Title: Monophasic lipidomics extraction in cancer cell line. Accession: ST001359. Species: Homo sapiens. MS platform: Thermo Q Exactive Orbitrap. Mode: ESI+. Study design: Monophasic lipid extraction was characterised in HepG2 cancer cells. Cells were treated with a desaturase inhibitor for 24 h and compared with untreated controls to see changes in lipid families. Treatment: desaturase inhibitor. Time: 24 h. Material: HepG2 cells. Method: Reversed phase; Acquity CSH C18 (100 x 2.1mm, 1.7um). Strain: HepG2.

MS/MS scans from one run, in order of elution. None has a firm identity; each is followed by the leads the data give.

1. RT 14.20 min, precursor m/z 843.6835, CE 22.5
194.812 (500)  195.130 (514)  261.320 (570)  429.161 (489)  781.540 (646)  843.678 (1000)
Composition C51H96KO6+; not identified further. Another ion of the same compound would help confirm this. Some main peaks are unassigned, so the spectrum may be mixed.

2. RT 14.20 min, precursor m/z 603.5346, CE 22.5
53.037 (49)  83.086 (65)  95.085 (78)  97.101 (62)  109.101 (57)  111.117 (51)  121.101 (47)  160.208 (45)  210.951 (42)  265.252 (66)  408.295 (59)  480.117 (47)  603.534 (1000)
Main product ions: 265.252 C18H33O+, 111.117 C8H15+, 109.101 C8H13+, 97.101 C7H13+, 95.085 C7H11+, 83.086 C6H11+. C39H71O4+; most likely C39H72O5 as [M+H-H2O]+. No structure assigned. Estimated probability 0.73.
Chance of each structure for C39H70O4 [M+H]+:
- 8% CCCCCCCCC=CCCCCCCCC(=O)OC1(OC(=O)CCCCCCCC=CCCCCCCCC)CC1
- 4% 1-[(Z)-octadec-9-enoyl]oxyprop-1-enyl (Z)-octadec-9-enoate, CC=C(OC(=O)CCCCCCCC=CCCCCCCCC)OC(=O)CCCCCCCC=CCCCCCCCC
- 88% none of these

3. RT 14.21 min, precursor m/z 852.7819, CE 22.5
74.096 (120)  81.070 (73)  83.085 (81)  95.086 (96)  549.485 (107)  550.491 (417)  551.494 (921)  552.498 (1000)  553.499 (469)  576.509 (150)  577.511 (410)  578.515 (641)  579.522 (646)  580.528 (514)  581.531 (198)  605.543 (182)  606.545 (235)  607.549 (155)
Fragments with one fitting formula: 95.086 C7H11+, 83.085 C6H11+, 74.096 C4H12N+.

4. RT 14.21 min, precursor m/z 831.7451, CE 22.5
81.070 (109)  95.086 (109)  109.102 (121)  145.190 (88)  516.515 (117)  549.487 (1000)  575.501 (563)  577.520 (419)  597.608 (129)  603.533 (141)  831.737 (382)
Ion formula probably C53H99O6+. Another ion of the same compound would help confirm this. Estimated probability 0.64.

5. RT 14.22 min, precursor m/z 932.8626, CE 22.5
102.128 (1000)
Ion formula probably C59H114NO6+. A better scan would help confirm this. Estimated probability 0.79.

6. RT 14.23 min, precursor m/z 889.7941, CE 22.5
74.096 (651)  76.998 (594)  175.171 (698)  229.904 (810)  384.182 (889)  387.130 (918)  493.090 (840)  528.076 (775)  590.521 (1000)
Ion formula probably C55H105N2O6+. Another ion of the same compound would help confirm this.

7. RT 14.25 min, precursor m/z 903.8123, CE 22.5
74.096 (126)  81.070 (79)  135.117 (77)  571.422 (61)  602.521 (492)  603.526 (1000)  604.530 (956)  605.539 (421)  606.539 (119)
Composition C56H107N2O6+; not identified further. Another ion of the same compound would help confirm this. Estimated probability 0.94.

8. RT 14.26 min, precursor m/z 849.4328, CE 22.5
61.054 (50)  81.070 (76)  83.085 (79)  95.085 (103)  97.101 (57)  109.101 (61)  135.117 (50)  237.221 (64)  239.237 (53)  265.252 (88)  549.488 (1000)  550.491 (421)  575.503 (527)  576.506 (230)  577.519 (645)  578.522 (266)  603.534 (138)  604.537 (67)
Fragments with one fitting formula: 95.085 C7H11+, 83.085 C6H11+, 81.070 C6H9+.
